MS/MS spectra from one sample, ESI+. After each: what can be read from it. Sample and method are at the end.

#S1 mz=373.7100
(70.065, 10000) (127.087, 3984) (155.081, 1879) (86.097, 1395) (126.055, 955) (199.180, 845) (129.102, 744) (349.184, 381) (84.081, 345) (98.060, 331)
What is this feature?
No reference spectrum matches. No formula scored well. By mass alone: 129.102 C6H13N2O+, 127.087 C6H11N2O+, 126.055 C6H8NO2+, 86.097 C5H12N+, 70.065 C4H8N+. Possible markers: 70.065 (proline immonium). It comes off at 74 s.

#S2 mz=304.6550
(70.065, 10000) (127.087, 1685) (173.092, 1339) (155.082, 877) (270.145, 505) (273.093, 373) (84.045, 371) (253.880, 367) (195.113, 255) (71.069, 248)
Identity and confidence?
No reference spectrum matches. No formula scored well. By mass alone: 70.065 C4H8N+. Possible markers: 70.065 (proline immonium). It comes off at 76 s.

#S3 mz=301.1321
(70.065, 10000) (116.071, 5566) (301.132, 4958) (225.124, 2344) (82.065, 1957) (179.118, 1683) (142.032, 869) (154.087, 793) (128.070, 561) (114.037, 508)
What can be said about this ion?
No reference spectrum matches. Tentative formulas, best first: C12H21N4O3S+ (score 0.46, explains 87%). By mass alone: 154.087 C8H12NO2+, 128.070 C6H10NO2+, 116.071 C5H10NO2+, 82.065 C5H8N+, 70.065 C4H8N+. Possible markers: 70.065 (proline immonium). It comes off at 81 s.

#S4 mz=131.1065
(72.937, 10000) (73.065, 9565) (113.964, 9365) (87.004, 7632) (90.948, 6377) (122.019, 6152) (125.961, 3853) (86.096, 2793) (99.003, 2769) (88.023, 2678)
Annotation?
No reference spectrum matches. No formula scored well. By mass alone: 86.096 C5H12N+, 73.065 C4H9O+. Possible markers: 86.096 (leucine or isoleucine immonium). It comes off at 91 s.

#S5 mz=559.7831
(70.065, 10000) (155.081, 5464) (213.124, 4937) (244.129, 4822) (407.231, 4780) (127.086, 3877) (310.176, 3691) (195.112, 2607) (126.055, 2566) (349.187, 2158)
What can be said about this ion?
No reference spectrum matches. No formula scored well. By mass alone: 155.081 C7H11N2O2+, 127.086 C6H11N2O+, 126.055 C6H8NO2+, 70.065 C4H8N+. Possible markers: 70.065 (proline immonium). It comes off at 98 s.

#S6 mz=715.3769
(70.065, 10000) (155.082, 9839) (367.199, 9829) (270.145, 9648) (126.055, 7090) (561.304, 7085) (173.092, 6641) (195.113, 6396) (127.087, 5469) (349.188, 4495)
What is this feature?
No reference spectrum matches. No formula scored well. By mass alone: 173.092 C7H13N2O3+, 155.082 C7H11N2O2+, 127.087 C6H11N2O+, 126.055 C6H8NO2+, 70.065 C4H8N+. Possible markers: 70.065 (proline immonium). It comes off at 102 s.

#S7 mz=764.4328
(213.123, 10000) [C10H17N2O3+] (504.282, 9849) [C25H38N5O6+] (310.176, 8711) [C15H24N3O4+] (70.065, 8389) [C4H8N+] (195.113, 3853) [C10H15N2O2+] (98.060, 3521) [C5H8NO+] (126.055, 3418) [C6H8NO2+] (86.097, 3345) [C5H12N+] (407.228, 3342) [C20H31N4O5+] (116.070, 1420) [C5H10NO2+]
Which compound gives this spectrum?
Best ion formula, uncertain: C40H58N7O8+. It comes off at 189 s.

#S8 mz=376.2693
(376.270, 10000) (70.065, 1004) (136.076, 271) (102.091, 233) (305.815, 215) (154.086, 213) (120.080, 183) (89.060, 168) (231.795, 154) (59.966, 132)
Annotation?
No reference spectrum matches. Tentative formulas, best first: C19H38NO6+ (score 0.54, explains 53%). Assuming C19H38NO6+: assigned ions: 154.086 C8H12NO2+, 89.060 C4H9O2+. It comes off at 192 s.

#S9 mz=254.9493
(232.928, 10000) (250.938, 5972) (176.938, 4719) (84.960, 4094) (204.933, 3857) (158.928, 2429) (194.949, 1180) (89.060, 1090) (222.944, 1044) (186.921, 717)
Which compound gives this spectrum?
Reads as inorganic or metal-containing ion. It comes off at 223 s.

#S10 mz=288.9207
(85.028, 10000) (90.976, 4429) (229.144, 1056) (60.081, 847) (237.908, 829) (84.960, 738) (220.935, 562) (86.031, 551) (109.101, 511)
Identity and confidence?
Reads as inorganic or metal-containing ion. A better scan would help confirm this. It comes off at 231 s.

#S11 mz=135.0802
(107.085, 10000) [C8H11+ (CO lost)] (91.054, 1868) [C7H7+ (C2H4O lost)] (71.029, 754) (135.080, 726) [C9H11O+ precursor] (109.076, 574) (109.065, 564) [C7H9O+ (C2H2 lost)] (79.054, 494) [C6H7+ (C3H4O lost)] (84.960, 484) (105.070, 385) (56.965, 334)
What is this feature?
Ion C9H11O+, likely [M+H]+ of C9H10O; structure open. Likely class: Benzene and substituted derivatives. It comes off at 271 s.
Candidates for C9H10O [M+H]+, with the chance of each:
  3,4-Dimethylbenzaldehyde, Cc1ccc(C=O)cc1C (0.15)
  2,4-Dimethylbenzaldehyde, Cc1ccc(C=O)c(C)c1 (0.07)
  3,5-Dimethylbenzaldehyde, Cc1cc(C)cc(C=O)c1 (0.04)
  not listed (0.74)

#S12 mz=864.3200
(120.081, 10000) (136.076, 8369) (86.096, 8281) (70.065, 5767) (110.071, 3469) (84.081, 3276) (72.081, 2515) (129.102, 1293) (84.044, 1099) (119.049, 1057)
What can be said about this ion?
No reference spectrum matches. No formula scored well. By mass alone: 136.076 C8H10NO+, 129.102 C6H13N2O+, 120.081 C8H10N+, 110.071 C5H8N3+, 86.096 C5H12N+, 84.081 C5H10N+, 84.044 C4H6NO+, 72.081 C4H10N+, 70.065 C4H8N+. Possible markers: 136.076 (tyrosine immonium), 120.081 (phenylalanine immonium), 110.071 (histidine immonium). It comes off at 272 s.

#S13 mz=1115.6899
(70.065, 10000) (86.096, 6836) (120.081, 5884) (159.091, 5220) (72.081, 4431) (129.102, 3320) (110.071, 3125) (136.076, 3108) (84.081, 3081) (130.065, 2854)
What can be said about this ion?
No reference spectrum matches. No formula scored well. By mass alone: 159.091 C10H11N2+, 136.076 C8H10NO+, 130.065 C9H8N+, 129.102 C6H13N2O+, 120.081 C8H10N+, 110.071 C5H8N3+, 86.096 C5H12N+, 84.081 C5H10N+, 72.081 C4H10N+, 70.065 C4H8N+. Possible markers: 159.091 (tryptophan immonium), 136.076 (tyrosine immonium), 130.065 (indole methylene). It comes off at 287 s.

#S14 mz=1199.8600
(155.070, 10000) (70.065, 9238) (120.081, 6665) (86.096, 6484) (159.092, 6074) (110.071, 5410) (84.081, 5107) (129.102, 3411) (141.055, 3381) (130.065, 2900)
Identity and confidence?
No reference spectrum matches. No formula scored well. By mass alone: 159.092 C10H11N2+, 155.070 C8H11O3+, 141.055 C7H9O3+, 130.065 C9H8N+, 129.102 C6H13N2O+, 120.081 C8H10N+, 110.071 C5H8N3+, 86.096 C5H12N+, 84.081 C5H10N+, 70.065 C4H8N+. Possible markers: 159.092 (tryptophan immonium), 130.065 (indole methylene), 120.081 (phenylalanine immonium). It comes off at 300 s.

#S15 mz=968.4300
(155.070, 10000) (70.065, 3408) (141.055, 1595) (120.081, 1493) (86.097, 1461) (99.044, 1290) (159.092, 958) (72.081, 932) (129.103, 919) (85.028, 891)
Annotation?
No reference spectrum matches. No formula scored well. By mass alone: 159.092 C10H11N2+, 155.070 C8H11O3+, 141.055 C7H9O3+, 129.103 C6H13N2O+, 120.081 C8H10N+, 99.044 C5H7O2+, 86.097 C5H12N+, 85.028 C4H5O2+, 72.081 C4H10N+, 70.065 C4H8N+. Possible markers: 70.065 (proline immonium). It comes off at 336 s.

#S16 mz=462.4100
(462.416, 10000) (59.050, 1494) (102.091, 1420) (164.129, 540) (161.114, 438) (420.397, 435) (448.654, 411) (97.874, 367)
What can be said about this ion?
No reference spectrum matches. No formula scored well. By mass alone: 102.091 C5H12NO+, 59.050 C3H7O+. It comes off at 391 s.

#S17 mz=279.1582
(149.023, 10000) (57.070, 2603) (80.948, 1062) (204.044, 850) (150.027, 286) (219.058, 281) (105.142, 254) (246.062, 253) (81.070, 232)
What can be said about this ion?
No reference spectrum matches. Tentative formulas, best first: C16H23O4+ (score 0.38, explains 57%). By mass alone: 57.070 C4H9+. It comes off at 393 s.

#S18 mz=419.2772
(419.277, 10000) [C23H40NaO5+ precursor] (89.060, 1536) (71.086, 1382) [C5H11+] (121.065, 787) [C8H9O+] (85.101, 442) [C6H13+] (397.349, 419) (88.076, 359) (120.942, 351)
Annotation?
Ion C23H40NaO5+, likely [M+Na]+ of C23H40O5; structure open. Another ion of the same compound would help confirm this. It comes off at 400 s.

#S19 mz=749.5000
(89.060, 10000) [C4H9O2+] (133.086, 4756) [C6H13O3+] (71.086, 3887) [C5H11+] (247.206, 2842) [C17H27O+] (87.044, 2512) [C4H7O2+] (85.101, 2460) [C6H13+] (291.230, 1288) (57.070, 1174) [C4H9+] (177.112, 964) [C8H17O4+] (457.125, 848)
Identity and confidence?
[M+H]+ of C39H72O13; best candidate, uncertain: CCCCCCCCCc1ccc(OCCOCCOCCOCCOCCOCCOCCOCCOCCOCCOCCOCCO)cc1. It comes off at 401 s.
Candidates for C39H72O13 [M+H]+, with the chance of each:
  CCCCCCCCCc1ccc(OCCOCCOCCOCCOCCOCCOCCOCCOCCOCCOCCOCCO)cc1 (0.63)
  not listed (0.37)

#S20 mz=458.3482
(89.060, 10000) (315.180, 9927) [C16H27O6+ (C9H21N lost)] (121.065, 8179) [C8H9O+] (133.086, 6948) (71.086, 5894) [C5H11+] (165.091, 5059) [C10H13O2+] (441.320, 2524) [C25H45O6+ (NH3 lost)] (57.070, 2450) [C4H9+] (291.230, 2134) (209.117, 1759) [C12H17O3+]
Annotation?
Tentatively CCCCCCCCCc1ccc(OCCOCCOCCOCCOCCO)cc1 or a related isomer (C25H44O6, [M+NH4]+). Likely class: Benzene and substituted derivatives. It comes off at 402 s.
Candidates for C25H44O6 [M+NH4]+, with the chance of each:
  CCCCCCC(C)(C)c1ccc(OCCOCCOCCOCCOCCO)cc1 (0.28)
  CCCCCCCCCc1ccc(OCCOCCOCCOCCOCCO)cc1 (0.14)
  not listed (0.58)

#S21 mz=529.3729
(89.060, 10000) (133.086, 4966) (71.086, 4395) [C5H11+] (121.065, 3386) [C8H9O+] (85.101, 2639) [C6H13+] (291.232, 2202) [C19H31O2+] (247.206, 1945) [C17H27O+] (57.070, 1619) [C4H9+] (165.091, 1440) [C10H13O2+] (87.044, 1243) [C4H7O2+]
Best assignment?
Ion C29H53O8+, likely [M+H]+ of C29H52O8; structure open. It comes off at 404 s.
Candidates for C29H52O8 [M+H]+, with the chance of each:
  CCCCCCCCCc1ccc(OCCOCCOCCOCCOCCOCCOCCO)cc1 (0.22)
  CCCCCCC(C)(C)c1ccc(OCCOCCOCCOCCOCCOCCOCCO)cc1 (0.15)
  not listed (0.63)

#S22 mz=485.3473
(89.060, 10000) (133.086, 5479) (121.065, 5107) [C8H9O+] (71.086, 4751) [C5H11+] (165.091, 3928) [C10H13O2+] (85.101, 3132) [C6H13+] (291.231, 2351) [C19H31O2+ (C8H18O5 lost)] (247.205, 2266) [C17H27O+] (57.070, 2065) [C4H9+] (177.113, 1558)
Identity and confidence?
Tentatively CCCCCCCCCc1ccc(OCCOCCOCCOCCOCCOCCO)cc1 or a related isomer (C27H48O7, [M+H]+). Likely class: Phenol ethers. It comes off at 405 s.
Candidates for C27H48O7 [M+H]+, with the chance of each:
  CCCCCCCCCc1ccc(OCCOCCOCCOCCOCCOCCO)cc1 (0.32)
  CCCCCCC(C)(C)c1ccc(OCCOCCOCCOCCOCCOCCO)cc1 (0.12)
  CCC(C)CCC(CC)c1ccc(OCCOCCOCCOCCOCCOCCO)cc1 (0.04)
  not listed (0.52)

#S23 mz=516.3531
(103.039, 10000) [C4H7O3+] (87.044, 5415) [C4H7O2+] (71.086, 5044) [C5H11+] (121.065, 3240) [C8H9O+] (89.060, 3047) (131.070, 2625) [C6H11O3+] (241.143, 2529) [C13H21O4+] (85.101, 1530) [C6H13+] (179.107, 1355) [C11H15O2+] (135.080, 1343) [C9H11O+]
What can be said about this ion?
Tentatively CCCCCCCCCc1ccc(OCCOCCOCCOCCOCCOCC(=O)O)cc1 or a related isomer (C27H46O8, [M+NH4]+). It comes off at 406 s.
Candidates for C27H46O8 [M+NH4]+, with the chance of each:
  CCCCCCCCCc1ccc(OCCOCCOCCOCCOCCOCC(=O)O)cc1 (0.34)
  CCCCCCC(C)(C)c1ccc(OCCOCCOCCOCCOCCOCC(=O)O)cc1 (in silico) (0.03)
  not listed (0.63)

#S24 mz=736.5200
(89.060, 10000) [C4H9O2+] (133.086, 5464) [C6H13O3+] (85.101, 3320) [C6H13+] (305.247, 2617) [C20H33O2+] (71.086, 2045) [C5H11+] (87.044, 1310) [C4H7O2+] (261.221, 1155) [C18H29O+] (177.112, 906) [C8H17O4+] (57.070, 880) [C4H9+] (191.107, 697) [C12H15O2+]
Which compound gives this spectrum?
Ion C38H74NO12+, likely [M+NH4]+ of C38H70O12; structure open. It comes off at 413 s.
Candidates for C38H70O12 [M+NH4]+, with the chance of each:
  CCCCCCCCCCc1ccc(OCCOCCOCCOCCOCCOCCOCCOCCOCCOCCOCCO)cc1 (in silico) (0.12)
  not listed (0.88)

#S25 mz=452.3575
(103.039, 10000) [C4H7O3+] (103.075, 6821) [C5H11O2+] (89.060, 5605) [C4H9O2+] (207.123, 3347) [C9H19O5+] (57.070, 3335) [C4H9+] (121.086, 3184) [C5H13O3+] (133.086, 2546) [C6H13O3+] (71.086, 2534) [C5H11+] (59.049, 2302) [C3H7O+] (253.128, 2145) [C10H21O7+ (C13H29N lost)]
What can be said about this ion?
Best ion formula, uncertain: C23H50NO7+. It comes off at 441 s.
Candidates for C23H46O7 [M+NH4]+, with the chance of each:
  CCCCCCCCCCCCCOC(=O)COCCOCCOCCOCCO (0.23)
  CCCCCCCCCCCCCOCCOCCOCCOCCOCC(=O)O (0.08)
  not listed (0.69)

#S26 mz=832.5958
(103.039, 10000) [C4H7O3+] (89.060, 5361) [C4H9O2+] (71.086, 2910) [C5H11+] (133.086, 2603) [C6H13O3+] (87.044, 2240) [C4H7O2+] (85.101, 2036) [C6H13+] (57.070, 1593) [C4H9+] (147.065, 737) [C6H11O4+] (117.091, 696) [C6H13O2+] (73.065, 565) [C4H9O+]
Which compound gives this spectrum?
Tentatively CCCCCCCCCCCCCCCOCCOCCOCCOCCOCCOCCOCCOCCOCCOCCOCCOCCOCC(=O)O or a related isomer (C41H82O15, [M+NH4]+). It comes off at 470 s.
Candidates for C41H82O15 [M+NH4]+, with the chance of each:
  CCCCCCCCCCCCCCCOCCOCCOCCOCCOCCOCCOCCOCCOCCOCCOCCOCCOCC(=O)O (0.63)
  not listed (0.37)

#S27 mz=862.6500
(89.060, 10000) [C4H9O2+] (133.086, 4512) [C6H13O3+] (71.086, 2773) [C5H11+] (57.070, 2092) [C4H9+] (177.112, 1620) [C8H17O4+] (87.044, 1569) [C4H7O2+] (85.101, 903) [C6H13+] (73.065, 715) [C4H9O+] (117.091, 612) [C6H13O2+] (659.149, 460)
Which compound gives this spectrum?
Tentatively CCCCCCCCCCCCCCCOCCOCCOCCOCCOCCOCCOCCOCCOCCOCCOCCOCCOCCOCCO or a related isomer (C43H88O15, [M+NH4]+). Likely class: Organooxygen compounds. It comes off at 470 s.
Candidates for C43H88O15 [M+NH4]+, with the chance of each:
  CCCCCCCCCCCCCCCOCCOCCOCCOCCOCCOCCOCCOCCOCCOCCOCCOCCOCCOCCO (0.53)
  not listed (0.47)

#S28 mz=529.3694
(529.370, 10000) [C27H54NaO8+ precursor] (471.365, 1231) [C25H52NaO6+ (C2H2O2 lost)] (160.968, 254) (360.124, 244)
What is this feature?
Best ion formula, uncertain: C27H54NaO8+. A better scan would help confirm this. It comes off at 479 s.
Candidates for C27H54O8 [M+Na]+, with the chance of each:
  CCCCCCC(C)CC(C)CCCCOCCOCCOCCOCCOCCOCC(=O)O (0.16)
  CCCCCCCCCCCCCCCOCCOCCOCCOCCOCCOCC(=O)O (0.03)
  not listed (0.81)

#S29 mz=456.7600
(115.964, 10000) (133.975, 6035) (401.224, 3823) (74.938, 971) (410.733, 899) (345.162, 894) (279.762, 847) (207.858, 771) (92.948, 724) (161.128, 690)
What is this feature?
Reads as inorganic or metal-containing ion. It comes off at 503 s.

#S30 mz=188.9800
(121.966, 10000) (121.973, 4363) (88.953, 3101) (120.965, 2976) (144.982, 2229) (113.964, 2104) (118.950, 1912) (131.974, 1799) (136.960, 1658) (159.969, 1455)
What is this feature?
Reads as inorganic or metal-containing ion. It comes off at 722 s.

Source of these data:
Organism: Homo sapiens
Acquired on: Q Exactive
Extract: 80% methanol
Time: 16:00 h
Material: saliva
Title: SEED - Saliva Dataset
